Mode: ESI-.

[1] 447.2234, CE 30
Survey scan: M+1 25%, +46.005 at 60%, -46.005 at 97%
59.014 <100> <C2H3O2->,
61.988 <53>,
87.009 <47> <C3H3O3->,
107.064 <38>,
227.956 <38>,
283.265 <42>,
365.270 <47>
Annotation: Ion formula C21H35O10-; adduct and structure open. A better scan would help confirm this. tR 18.9 min.

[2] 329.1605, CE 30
59.014 <100> <C2H3O2->,
62.917 <38>,
87.009 <40> <C3H3O3->,
143.071 <59> <C7H11O3->,
329.162 <55> <C16H25O7- (precursor)>
Annotation: Tentative composition C16H25O7-. A better scan would help confirm this. The spectrum may be mixed. tR 18.8 min.

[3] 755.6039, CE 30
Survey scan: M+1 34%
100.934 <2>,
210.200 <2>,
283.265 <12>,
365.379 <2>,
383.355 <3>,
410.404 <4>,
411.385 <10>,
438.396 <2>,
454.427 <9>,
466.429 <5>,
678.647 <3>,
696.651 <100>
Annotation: Tentative composition C44H83O9-. A better scan would help confirm this. Some main peaks are unassigned, so the spectrum may be mixed. tR 18.8 min.

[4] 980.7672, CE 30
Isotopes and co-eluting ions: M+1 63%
177.941 <3>,
255.234 <11> <C16H31O2->,
267.232 <5> <C17H31O2->,
279.233 <100> <C18H31O2->,
280.237 <6>,
281.250 <7> <C18H33O2->,
283.265 <22> <C18H35O2->,
284.266 <3>,
433.417 <3>,
696.652 <8> <C43H86NO5->,
777.985 <3>,
980.769 <39> <C57H107NO9P- (precursor)>
Annotation: Likely formula C57H108NO9P ([M-H]-, ion C57H107NO9P-). tR 18.8 min.
Structure candidates for C57H108NO9P [M-H]-, most likely first: CCCCCC=CCC=CCCCCCCCC(=O)OCC(COP(=O)(O)OCCNC(=O)CCCCCCCCCCCCCCC)OC(=O)CCCCCCCCCCCCCCCCC, p=0.15 | not listed, p=0.85

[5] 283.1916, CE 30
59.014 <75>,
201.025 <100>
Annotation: Tentative composition C16H27O4-. The spectrum may be mixed. tR 18.8 min.

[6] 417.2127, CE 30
50.950 <9>,
54.085 <9>,
56.895 <9>,
59.014 <100> <C2H3O2->,
113.061 <10> <C6H9O2->,
153.907 <9>,
291.066 <10>,
343.400 <11>
Annotation: Tentative composition C20H33O9-. A better scan would help confirm this. The spectrum may be mixed. tR 18.8 min.

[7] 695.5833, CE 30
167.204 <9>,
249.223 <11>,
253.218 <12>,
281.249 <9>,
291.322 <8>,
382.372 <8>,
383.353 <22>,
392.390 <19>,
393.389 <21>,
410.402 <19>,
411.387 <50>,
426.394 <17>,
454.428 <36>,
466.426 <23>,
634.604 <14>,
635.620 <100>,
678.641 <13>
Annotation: Likely inorganic or metal-containing ion. A better scan would help confirm this. The spectrum may be mixed. tR 18.8 min.

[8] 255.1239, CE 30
87.009 <100> <C3H3O3->,
102.986 <89>,
255.124 <88> <C13H19O5- (precursor)>
Annotation: Ion formula C13H19O5-; adduct and structure open. A better scan would help confirm this. The spectrum may be mixed. tR 18.8 min.

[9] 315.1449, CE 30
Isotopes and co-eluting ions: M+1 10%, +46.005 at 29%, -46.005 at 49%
59.014 <100> <C2H3O2->,
87.009 <20> <C3H3O3->,
101.889 <16>
Annotation: Ion formula C15H23O7-; adduct and structure open. A better scan would help confirm this. tR 18.8 min.

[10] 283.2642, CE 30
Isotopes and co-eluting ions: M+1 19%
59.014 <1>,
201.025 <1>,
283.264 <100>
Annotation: Ion formula C18H35O2-; adduct and structure open. tR 18.8 min.

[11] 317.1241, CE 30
57.035 <23> <C3H5O->,
59.014 <100> <C2H3O2->,
73.030 <16> <C3H5O2->,
87.009 <32> <C3H3O3->,
99.045 <42> <C5H7O2->,
113.060 <22> <C6H9O2->,
235.976 <16>
Annotation: Tentative composition C14H21O8-. The spectrum may be mixed. tR 18.9 min.

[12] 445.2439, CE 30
59.014 <100> <C2H3O2->,
67.959 <26>,
87.009 <31> <C3H3O3->,
117.091 <23> <C6H13O2->,
445.246 <36> <C22H37O9- (precursor)>
Annotation: Tentative composition C22H37O9-. The spectrum may be mixed. tR 18.8 min.

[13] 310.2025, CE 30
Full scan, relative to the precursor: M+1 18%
98.025 <100> <C4H4NO2->,
129.121 <27>,
155.124 <28>,
180.191 <24>
Annotation: Tentative composition C17H28NO4-. A better scan would help confirm this. tR 18.8 min.

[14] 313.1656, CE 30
59.014 <100> <C2H3O2->,
87.009 <34> <C3H3O3->,
91.022 <44>,
253.993 <19>
Annotation: Tentative composition C16H25O6-. A better scan would help confirm this. The spectrum may be mixed. tR 18.9 min.

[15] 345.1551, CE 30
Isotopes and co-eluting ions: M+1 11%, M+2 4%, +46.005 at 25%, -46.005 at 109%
57.035 <22> <C3H5O->,
59.014 <100> <C2H3O2->,
87.009 <32> <C3H3O3->,
205.077 <18>,
345.158 <22> <C16H25O8- (precursor)>
Annotation: Tentative composition C16H25O8-. tR 18.8 min.

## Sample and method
Sample origin: Caenorhabditis elegans
Acquired on: Thermo Orbitrap ID-X Tribrid
Preparation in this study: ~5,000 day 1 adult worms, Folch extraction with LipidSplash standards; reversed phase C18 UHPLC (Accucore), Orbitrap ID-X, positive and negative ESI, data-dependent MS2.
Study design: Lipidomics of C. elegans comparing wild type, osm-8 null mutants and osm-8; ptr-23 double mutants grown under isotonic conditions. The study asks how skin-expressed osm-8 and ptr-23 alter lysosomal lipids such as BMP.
Medium: NGM plates with OP50, 51 mM NaCl
Method: negative mode lipidomics, C18
Time: day 1 adult
Material: whole worms (day 1 adults)
Genotype: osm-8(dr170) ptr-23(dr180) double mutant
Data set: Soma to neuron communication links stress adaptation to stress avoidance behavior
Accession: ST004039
